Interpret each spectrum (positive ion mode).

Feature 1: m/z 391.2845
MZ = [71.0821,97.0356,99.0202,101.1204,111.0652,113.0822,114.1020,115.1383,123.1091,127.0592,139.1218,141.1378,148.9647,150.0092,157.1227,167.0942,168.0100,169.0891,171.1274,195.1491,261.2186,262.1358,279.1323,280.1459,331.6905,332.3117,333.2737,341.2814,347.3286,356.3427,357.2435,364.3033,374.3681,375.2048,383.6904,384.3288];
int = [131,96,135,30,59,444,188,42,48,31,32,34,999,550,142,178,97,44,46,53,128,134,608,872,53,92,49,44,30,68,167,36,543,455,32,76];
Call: Tentative composition C24H39O4+. Some main peaks are unassigned, so the spectrum may be mixed. Eluted at 904 s.

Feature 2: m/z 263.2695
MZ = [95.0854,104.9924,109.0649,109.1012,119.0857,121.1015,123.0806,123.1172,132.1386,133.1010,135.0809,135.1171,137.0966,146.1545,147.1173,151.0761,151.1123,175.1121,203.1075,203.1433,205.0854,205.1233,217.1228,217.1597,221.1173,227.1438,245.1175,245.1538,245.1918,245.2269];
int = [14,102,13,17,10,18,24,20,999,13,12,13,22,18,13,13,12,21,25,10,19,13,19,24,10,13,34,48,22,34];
ion = ["","","","","","","","","C7H18NO+","","","","","","","","","","","","","","","","","","","","",""]
Call: Tentative composition C14H35N2O2+. Estimated probability 0.74. Eluted at 863 s.

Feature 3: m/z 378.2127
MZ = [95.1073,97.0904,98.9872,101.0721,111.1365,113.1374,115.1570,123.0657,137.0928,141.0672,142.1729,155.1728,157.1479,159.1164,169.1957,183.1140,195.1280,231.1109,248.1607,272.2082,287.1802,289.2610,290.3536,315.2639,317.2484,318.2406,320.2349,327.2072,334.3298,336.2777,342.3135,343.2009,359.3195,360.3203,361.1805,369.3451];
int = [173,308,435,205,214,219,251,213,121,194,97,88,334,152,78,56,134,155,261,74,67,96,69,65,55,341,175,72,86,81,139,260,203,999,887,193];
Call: By mass alone: 169.1957 C12H25+, 159.1164 C12H15+. No confident formula. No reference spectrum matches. Eluted at 940 s.

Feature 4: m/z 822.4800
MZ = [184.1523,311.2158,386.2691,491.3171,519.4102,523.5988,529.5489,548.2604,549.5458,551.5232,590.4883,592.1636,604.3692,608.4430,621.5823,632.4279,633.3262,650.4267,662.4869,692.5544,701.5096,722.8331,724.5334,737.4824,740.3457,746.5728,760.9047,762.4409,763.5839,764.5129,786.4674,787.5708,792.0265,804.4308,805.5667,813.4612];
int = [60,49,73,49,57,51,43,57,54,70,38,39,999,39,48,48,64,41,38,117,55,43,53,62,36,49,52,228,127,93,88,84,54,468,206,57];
ion = ["","C20H32K+","","C32H43O4+","C33H56KN2+","","","","","","","","C38H51KN3O+","","","","","","","","","","","","","","","C46H63KN2O5+•","","","","","","","",""]
Call: Tentatively Irganox 3114, CC(C)(C)c1cc(Cn2c(=O)n(Cc3cc(C(C)(C)C)c(O)c(C(C)(C)C)c3)c(=O)n(Cc3cc(C(C)(C)C)c(O)c(C(C)(C)C)c3)c2=O)cc(C(C)(C)C)c1O or a related isomer (C48H69N3O6, [M+K]+). Another ion of the same compound would help confirm this. Estimated probability 0.55. Eluted at 874 s.

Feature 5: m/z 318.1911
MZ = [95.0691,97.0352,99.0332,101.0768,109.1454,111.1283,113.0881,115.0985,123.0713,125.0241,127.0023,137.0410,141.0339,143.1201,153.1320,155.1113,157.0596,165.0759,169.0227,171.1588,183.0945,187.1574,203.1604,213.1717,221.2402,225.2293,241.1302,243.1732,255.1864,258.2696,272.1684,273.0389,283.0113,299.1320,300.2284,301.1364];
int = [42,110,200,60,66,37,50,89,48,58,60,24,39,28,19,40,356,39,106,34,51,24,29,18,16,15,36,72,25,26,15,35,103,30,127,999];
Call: The ion is C15H28NO6+. A better scan would help confirm this. Some main peaks are unassigned, so the spectrum may be mixed. Eluted at 908 s.

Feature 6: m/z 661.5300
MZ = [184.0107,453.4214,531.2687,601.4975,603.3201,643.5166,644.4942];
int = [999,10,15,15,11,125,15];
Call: Tentative composition C36H74N2O6P+. A better scan would help confirm this. Eluted at 888 s.

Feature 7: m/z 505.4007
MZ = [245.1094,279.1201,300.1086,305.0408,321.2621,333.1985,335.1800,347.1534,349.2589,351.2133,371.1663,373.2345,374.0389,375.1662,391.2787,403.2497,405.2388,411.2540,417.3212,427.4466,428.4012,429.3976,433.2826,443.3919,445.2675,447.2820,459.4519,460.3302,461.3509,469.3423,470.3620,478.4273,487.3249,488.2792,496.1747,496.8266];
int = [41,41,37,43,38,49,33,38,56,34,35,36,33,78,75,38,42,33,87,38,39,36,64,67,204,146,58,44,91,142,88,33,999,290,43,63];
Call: Tentative composition C30H53N2O4+. A better scan would help confirm this. Eluted at 937 s.

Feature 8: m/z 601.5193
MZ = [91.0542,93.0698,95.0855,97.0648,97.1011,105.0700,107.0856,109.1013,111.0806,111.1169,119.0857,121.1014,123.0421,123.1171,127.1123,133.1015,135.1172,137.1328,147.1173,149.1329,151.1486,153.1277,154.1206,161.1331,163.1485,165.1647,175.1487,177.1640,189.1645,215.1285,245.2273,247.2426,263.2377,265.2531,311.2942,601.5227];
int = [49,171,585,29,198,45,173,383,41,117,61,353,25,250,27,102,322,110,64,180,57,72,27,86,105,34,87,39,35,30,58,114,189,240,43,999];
ion = ["C7H7+","C7H9+","C7H11+","C6H9O+","C7H13+","C8H9+","C8H11+","C8H13+","C7H11O+","C8H15+","C9H11+","C9H13+","","C9H15+","C8H15O+","C10H13+","C10H15+","C10H17+","C11H15+","C11H17+","C11H19+","C10H17O+","","C12H17+","C12H19+","C12H21+","C13H19+","C13H21+","C14H21+","C11H19O4+","C18H29+","C18H31+","C18H31O+","C18H33O+","C20H39O2+","precursor"]
Call: C39H69O4+; most likely C39H70O5 as [M+H-H2O]+. No structure assigned. Estimated probability 0.83. Eluted at 925 s.

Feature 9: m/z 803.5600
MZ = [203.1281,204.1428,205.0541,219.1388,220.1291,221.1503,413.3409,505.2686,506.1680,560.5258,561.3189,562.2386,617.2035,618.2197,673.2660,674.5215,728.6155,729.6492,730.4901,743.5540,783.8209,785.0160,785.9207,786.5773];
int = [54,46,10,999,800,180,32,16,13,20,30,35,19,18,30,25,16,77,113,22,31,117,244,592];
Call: Tentatively Irganox 3114, CC(C)(C)c1cc(Cn2c(=O)n(Cc3cc(C(C)(C)C)c(O)c(C(C)(C)C)c3)c(=O)n(Cc3cc(C(C)(C)C)c(O)c(C(C)(C)C)c3)c2=O)cc(C(C)(C)C)c1O or a related isomer (C48H69N3O6, [M+NH4]+). The selected precursor is its M+2 isotope peak. Estimated probability 0.58. Eluted at 871 s.

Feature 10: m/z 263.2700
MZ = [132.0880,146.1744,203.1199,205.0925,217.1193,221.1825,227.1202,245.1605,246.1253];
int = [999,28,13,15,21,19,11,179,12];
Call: Tentative composition C14H35N2O2+. A better scan would help confirm this. Eluted at 913 s.

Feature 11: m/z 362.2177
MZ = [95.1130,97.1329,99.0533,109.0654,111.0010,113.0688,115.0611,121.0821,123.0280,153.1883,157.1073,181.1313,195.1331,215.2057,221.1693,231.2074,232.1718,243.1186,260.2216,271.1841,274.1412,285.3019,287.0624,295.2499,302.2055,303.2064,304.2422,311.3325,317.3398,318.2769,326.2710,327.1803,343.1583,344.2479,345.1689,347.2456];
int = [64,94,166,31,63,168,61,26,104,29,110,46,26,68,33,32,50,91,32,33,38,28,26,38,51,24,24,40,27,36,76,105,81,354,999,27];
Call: The ion is C17H32NO7+. A better scan would help confirm this. Eluted at 911 s.

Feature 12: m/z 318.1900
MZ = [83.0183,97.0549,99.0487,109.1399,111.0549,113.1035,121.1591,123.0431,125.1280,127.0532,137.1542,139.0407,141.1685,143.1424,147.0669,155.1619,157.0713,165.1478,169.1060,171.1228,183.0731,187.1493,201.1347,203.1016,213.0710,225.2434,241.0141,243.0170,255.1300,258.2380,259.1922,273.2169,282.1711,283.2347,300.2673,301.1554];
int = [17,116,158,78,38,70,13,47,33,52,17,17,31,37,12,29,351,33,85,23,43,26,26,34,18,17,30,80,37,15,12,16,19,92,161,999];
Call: The ion is C15H28NO6+. A better scan would help confirm this. Some main peaks are unassigned, so the spectrum may be mixed. Eluted at 862 s.

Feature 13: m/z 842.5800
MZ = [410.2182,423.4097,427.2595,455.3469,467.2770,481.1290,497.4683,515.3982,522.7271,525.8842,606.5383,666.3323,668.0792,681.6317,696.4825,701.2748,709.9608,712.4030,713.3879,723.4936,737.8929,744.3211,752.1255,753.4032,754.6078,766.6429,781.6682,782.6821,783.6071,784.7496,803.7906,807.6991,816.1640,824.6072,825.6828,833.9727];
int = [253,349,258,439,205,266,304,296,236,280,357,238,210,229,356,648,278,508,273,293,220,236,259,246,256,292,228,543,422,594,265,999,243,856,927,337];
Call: Tentative composition C50H76N5O6+. Another ion of the same compound would help confirm this. Eluted at 870 s.

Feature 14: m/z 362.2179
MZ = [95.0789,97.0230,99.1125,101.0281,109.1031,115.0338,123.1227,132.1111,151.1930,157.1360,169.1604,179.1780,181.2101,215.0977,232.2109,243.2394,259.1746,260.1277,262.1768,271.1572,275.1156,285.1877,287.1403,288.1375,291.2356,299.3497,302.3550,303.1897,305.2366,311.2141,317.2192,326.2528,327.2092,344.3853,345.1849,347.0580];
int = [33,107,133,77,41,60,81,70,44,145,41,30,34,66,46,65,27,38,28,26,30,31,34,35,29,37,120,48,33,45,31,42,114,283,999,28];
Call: The ion is C17H32NO7+. A better scan would help confirm this. Eluted at 884 s.

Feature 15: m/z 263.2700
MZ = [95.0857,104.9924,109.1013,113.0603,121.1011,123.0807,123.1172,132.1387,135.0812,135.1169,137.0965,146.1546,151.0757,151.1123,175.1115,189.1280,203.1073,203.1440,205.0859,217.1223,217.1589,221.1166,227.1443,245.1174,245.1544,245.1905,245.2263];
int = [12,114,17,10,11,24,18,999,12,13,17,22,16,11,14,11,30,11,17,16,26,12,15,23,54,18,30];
ion = ["","","","","","","","C7H18NO+","","","","","","","","","","","","","","","","","","",""]
Call: Tentative composition C14H35N2O2+. Estimated probability 0.74. Eluted at 888 s.

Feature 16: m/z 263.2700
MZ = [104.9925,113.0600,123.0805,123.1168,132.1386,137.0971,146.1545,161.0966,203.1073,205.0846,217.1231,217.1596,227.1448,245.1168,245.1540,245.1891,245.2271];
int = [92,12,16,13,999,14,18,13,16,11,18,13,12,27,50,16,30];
ion = ["","","","","C7H18NO+","","","","","","","","","","","",""]
Call: Tentative composition C14H35N2O2+. Estimated probability 0.74. Eluted at 934 s.

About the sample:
Organism or sample type: Homo sapiens
MS platform: LTQ Velos ETD
Study design: Plasma lipidomics (LC-MS/MS) and metabolomics of patients with undiagnosed diseases and their family members, compared with a reference population of healthy individuals. Runs include blanks and NIST plasma and pooled QC samples across batches.
Material: blood plasma
Method: LC-MS/MS lipidomics, positive mode
Title: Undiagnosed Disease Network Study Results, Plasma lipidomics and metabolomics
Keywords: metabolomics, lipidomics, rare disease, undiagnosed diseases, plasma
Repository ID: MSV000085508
